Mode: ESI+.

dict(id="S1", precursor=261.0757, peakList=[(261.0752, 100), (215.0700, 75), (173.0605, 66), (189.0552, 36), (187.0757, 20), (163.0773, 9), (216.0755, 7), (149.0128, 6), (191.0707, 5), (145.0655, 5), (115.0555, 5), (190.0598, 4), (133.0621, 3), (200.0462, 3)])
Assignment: Ion formula probably C14H13O5+. The call may need more than this one scan. Retention time: 4.3 min.
Possible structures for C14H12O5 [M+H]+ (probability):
Gibellulin B, Cc1cc(O)c2c(c1)Oc1c(O)c(O)cc(C)c1O2: 0.06
Gibellulin A, Cc1cc(O)c2c(c1)Oc1c(C)cc(O)c(O)c1O2: 0.04
4,8-dimethyldibenzo-p-dioxin-1,2,7-triol, Cc1cc2c(cc1O)Oc1c(C)cc(O)c(O)c1O2: 0.03
2,6,7-trihydroxy-9-methyl-2,9-dihydroxanthen-3-one, CC1C2=CC(O)C(=O)C=C2Oc2cc(O)c(O)cc21: 0.03
CC1=C(c2c(O)cc(C)cc2O)C(O)=CC(=O)C1=O: 0.03
something else: 0.81
Assigned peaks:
145.0655 C10H9O+
173.0605 C11H9O2+ loss of C3H4O3
187.0757 C12H11O2+ loss of C2H2O3
189.0552 C11H9O3+ loss of C3H4O2
191.0707 C11H11O3+ loss of C3H2O2
215.0700 C13H11O3+ loss of CH2O2
261.0752 precursor

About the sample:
Source given for the study: food fermentation metagenome
Mass spectrometer: maXis
Preparation in this study: Standard ethanol extraction of foods; C18 reversed-phase UHPLC on Bruker maXis Impact QTOF, positive polarity data-dependent MS/MS.
Material: honey
Food item: turkish honey; trader joes brand; UPC 00533829
Method: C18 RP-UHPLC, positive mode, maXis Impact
Extract: ethanol
Title: GFOP - Food - Plate6 chocolate tea egg
